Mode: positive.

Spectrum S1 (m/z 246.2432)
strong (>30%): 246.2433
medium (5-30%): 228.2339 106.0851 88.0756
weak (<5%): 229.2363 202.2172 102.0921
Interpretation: Tentative composition C14H32NO2+. This spectrum alone may not be enough to confirm it. Retention 4.6 min.

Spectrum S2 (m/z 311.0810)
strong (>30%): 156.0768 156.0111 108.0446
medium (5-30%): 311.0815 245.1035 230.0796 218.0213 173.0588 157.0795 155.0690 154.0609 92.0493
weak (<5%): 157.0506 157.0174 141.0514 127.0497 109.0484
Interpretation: Likely Sulfadimethoxine, COc1cc(NS(=O)(=O)c2ccc(N)cc2)nc(OC)n1 (C12H14N4O4S, [M+H]+). Likely class: Benzene and substituted derivatives. Retention 3.9 min.
Chance of each structure for C12H14N4O4S [M+H]+: Sulfadimethoxine, COc1cc(NS(=O)(=O)c2ccc(N)cc2)nc(OC)n1 0.79 | sulphamoprine, COc1cc(OC)nc(NS(=O)(=O)c2ccc(N)cc2)n1 0.09 | Sulfadoxine, COc1ncnc(NS(=O)(=O)c2ccc(N)cc2)c1OC 0.05 | not listed 0.07
Fragment ions: m/z 92.0493 C6H6N+ (*c1ccc(N)cc1) | m/z 108.0446 C6H6NO+ | m/z 127.0497 C5H7N2O2+ | m/z 154.0609 C6H8N3O2+ (*Nc1cc(OC)nc(OC)n1) | m/z 156.0111 C6H6NO2S+ (*S(=O)(=O)c1ccc(N)cc1) | m/z 156.0768 C6H10N3O2+ (*Nc1cc(OC)nc(OC)n1) | m/z 245.1035 C12H13N4O2+ loss of H2O2S | m/z 311.0815 precursor

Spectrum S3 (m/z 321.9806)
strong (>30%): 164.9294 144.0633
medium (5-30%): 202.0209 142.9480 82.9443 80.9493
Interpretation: Likely inorganic or metal-containing ion. Retention 0.3 min.

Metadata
Source given for the study: food metagenome
Mass spectrometer: maXis
Run details: method: C18 RP-UHPLC, Bruker maXis Impact Q-TOF, positive mode LC-MS/MS; material: food and beverage; extract: ethanol
Project: Global Foodomics dataset 3500
